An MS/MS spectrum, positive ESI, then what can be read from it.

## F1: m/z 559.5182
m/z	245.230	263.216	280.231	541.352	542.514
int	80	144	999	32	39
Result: Best ion formula, uncertain: C36H67N2O2+. This ion alone may not settle the call. Some main peaks are unassigned, so the spectrum may be mixed. RT 8.5 min.

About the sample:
Sample origin: Homo sapiens
Preparation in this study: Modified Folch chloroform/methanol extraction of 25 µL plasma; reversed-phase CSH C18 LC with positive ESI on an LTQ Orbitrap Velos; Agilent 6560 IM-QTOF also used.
Extract: modified Folch chloroform/methanol
Method: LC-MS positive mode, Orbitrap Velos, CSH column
Material: plasma
Dataset: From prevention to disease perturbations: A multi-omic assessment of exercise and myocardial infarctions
